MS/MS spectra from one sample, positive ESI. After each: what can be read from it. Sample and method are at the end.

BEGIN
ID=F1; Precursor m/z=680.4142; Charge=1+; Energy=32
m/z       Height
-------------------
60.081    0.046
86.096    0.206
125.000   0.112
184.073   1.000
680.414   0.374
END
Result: Best ion formula, uncertain: C33H63NO11P+. (p = 0.58). It comes off at 363 s.
Peak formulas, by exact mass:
60.081 = C3H10N+
86.096 = C5H12N+
125.000 = C2H6O4P+
184.073 = C5H15NO4P+
680.414 = C33H63NO11P+ precursor

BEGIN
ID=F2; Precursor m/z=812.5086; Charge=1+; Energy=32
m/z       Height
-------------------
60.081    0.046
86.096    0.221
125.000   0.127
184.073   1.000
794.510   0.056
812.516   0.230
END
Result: Best ion formula, uncertain: C41H76NNaO11P+. A better scan would help confirm this. (p = 0.75). It comes off at 368 s.
Peak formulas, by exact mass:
60.081 = C3H10N+
86.096 = C5H12N+

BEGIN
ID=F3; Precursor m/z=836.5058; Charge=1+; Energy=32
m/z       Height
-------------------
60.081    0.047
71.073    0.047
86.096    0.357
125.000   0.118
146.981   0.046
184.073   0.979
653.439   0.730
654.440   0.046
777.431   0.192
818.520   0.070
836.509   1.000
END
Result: Neutral losses: C3H9N to 777.431. Fragments with one fitting formula: 86.096 C5H12N+. No confident formula. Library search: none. It comes off at 369 s.

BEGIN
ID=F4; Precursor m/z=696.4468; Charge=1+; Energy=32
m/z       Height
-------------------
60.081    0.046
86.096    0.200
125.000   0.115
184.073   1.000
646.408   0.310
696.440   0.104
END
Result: Fragments with one fitting formula: 86.096 C5H12N+. Candidate ion formulas, none certain: C34H67NO11P+ (score 0.27, explains 100%). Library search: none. It comes off at 376 s.

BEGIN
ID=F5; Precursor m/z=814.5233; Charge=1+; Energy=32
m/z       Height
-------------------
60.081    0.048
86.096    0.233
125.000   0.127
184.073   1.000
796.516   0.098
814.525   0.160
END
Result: Best ion formula, uncertain: C43H77NO11P+. (p = 0.68). It comes off at 367 s.
Peak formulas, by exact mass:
60.081 = C3H10N+
86.096 = C5H12N+
125.000 = C2H6O4P+
184.073 = C5H15NO4P+
796.516 = C43H75NO10P+ (H2O lost)
814.525 = C43H77NO11P+ precursor

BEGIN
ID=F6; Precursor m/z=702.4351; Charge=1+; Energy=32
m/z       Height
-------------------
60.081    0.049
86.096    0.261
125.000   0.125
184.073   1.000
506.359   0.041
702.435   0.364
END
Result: Likely the lipid PC 28:4;O2 (C36H64NO10P, [M+H]+). (p = 0.80). It comes off at 373 s.
Peak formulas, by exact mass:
60.081 = C3H10N+
86.096 = C5H12N+
125.000 = C2H6O4P+
184.073 = C5H15NO4P+
702.435 = C36H65NO10P+ precursor

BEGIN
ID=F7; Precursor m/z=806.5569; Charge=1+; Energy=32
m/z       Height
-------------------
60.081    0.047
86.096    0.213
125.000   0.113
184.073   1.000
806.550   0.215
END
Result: Likely formula C42H80NO11P ([M+H]+, ion C42H81NO11P+). (p = 0.79). It comes off at 370 s.
Peak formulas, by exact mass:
60.081 = C3H10N+
86.096 = C5H12N+
125.000 = C2H6O4P+
184.073 = C5H15NO4P+
806.550 = C42H81NO11P+ precursor

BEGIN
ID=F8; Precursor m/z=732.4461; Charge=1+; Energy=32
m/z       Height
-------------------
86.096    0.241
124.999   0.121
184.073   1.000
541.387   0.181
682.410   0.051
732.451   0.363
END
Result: Fragments with one fitting formula: 86.096 C5H12N+. Candidate ion formulas, none certain: C44H62NO8+ (score 0.26, explains 90%). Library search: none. It comes off at 368 s.

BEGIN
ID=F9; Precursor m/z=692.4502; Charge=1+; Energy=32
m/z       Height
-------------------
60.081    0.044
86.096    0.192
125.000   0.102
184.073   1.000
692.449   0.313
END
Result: Best ion formula, uncertain: C35H67NO10P+. It comes off at 375 s.
Peak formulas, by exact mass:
60.081 = C3H10N+
86.096 = C5H12N+
125.000 = C2H6O4P+
184.073 = C5H15NO4P+
692.449 = C35H67NO10P+ precursor

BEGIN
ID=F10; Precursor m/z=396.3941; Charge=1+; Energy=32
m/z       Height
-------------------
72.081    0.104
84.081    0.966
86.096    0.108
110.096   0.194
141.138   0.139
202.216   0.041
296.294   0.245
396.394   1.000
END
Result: Best ion formula, uncertain: C24H50N3O+. (p = 0.53). It comes off at 362 s.
Peak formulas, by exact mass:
72.081 = C4H10N+
84.081 = C5H10N+
86.096 = C5H12N+
110.096 = C7H12N+
141.138 = C8H17N2+
202.216 = C12H28NO+
296.294 = C19H38NO+
396.394 = C24H50N3O+ precursor

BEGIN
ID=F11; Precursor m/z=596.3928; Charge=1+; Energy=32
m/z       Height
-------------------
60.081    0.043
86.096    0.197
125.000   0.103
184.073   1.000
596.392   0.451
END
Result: Ion formula C29H59NO9P+; adduct and structure open. Class: Glycerophospholipids. A better scan would help confirm this. (p = 0.93). It comes off at 375 s.
Peak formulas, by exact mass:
60.081 = C3H10N+
86.096 = C5H12N+
125.000 = C2H6O4P+
184.073 = C5H15NO4P+
596.392 = C29H59NO9P+ precursor

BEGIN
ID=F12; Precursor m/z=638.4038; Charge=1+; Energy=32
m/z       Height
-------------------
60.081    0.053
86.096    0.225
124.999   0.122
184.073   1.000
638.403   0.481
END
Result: A weak lead: PC 23:1;O2, C31H60NO10P, [M+H]+. (p = 0.64). It comes off at 371 s.
Peak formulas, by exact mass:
60.081 = C3H10N+
86.096 = C5H12N+
124.999 = C2H6O4P+
184.073 = C5H15NO4P+
638.403 = C31H61NO10P+ precursor

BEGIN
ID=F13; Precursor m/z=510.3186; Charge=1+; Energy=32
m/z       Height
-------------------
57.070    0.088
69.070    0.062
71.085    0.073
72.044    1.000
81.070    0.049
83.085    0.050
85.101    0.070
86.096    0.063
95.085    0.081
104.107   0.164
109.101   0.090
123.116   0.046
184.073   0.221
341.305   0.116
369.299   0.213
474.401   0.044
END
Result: Best ion formula, uncertain: C24H49NO8P+. This spectrum alone may not be enough to confirm it. (p = 0.58) The spectrum may be mixed. It comes off at 364 s.
Peak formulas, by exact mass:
57.070 = C4H9+
69.070 = C5H9+
71.085 = C5H11+
72.044 = C3H6NO+
81.070 = C6H9+
83.085 = C6H11+
85.101 = C6H13+
86.096 = C5H12N+
95.085 = C7H11+
104.107 = C5H14NO+
109.101 = C8H13+
184.073 = C5H15NO4P+
341.305 = C21H41O3+
369.299 = C22H41O4+

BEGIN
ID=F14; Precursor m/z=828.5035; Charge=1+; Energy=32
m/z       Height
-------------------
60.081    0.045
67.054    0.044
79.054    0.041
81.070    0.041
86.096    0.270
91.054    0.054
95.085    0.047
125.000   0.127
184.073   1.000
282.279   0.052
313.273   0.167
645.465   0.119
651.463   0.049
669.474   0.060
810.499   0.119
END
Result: Fragments with one fitting formula: 91.054 C7H7+, 86.096 C5H12N+. No confident formula. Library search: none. It comes off at 366 s.

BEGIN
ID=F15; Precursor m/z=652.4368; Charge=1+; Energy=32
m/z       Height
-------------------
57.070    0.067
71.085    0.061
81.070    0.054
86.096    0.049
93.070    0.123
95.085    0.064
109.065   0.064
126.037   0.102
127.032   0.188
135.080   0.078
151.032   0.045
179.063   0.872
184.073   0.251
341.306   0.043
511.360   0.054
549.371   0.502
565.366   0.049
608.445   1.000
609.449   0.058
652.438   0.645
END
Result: Neutral losses: CO2 to 608.445. Fragments with one fitting formula: 95.085 C7H11+, 93.070 C7H9+, 81.070 C6H9+, 71.085 C5H11+, 57.070 C4H9+. No confident formula. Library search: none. It comes off at 369 s.

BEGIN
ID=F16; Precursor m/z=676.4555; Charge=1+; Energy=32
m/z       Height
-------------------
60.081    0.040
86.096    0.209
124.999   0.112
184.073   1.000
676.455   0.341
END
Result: Best ion formula, uncertain: C35H67NO9P+. It comes off at 365 s.
Peak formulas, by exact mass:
60.081 = C3H10N+
86.096 = C5H12N+
124.999 = C2H6O4P+
184.073 = C5H15NO4P+
676.455 = C35H67NO9P+ precursor

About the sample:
Organism or sample type: Mus musculus
Acquired on: Thermo Q Exactive HF hybrid Orbitrap
Material: liver
Medium: standard chow diet
Project: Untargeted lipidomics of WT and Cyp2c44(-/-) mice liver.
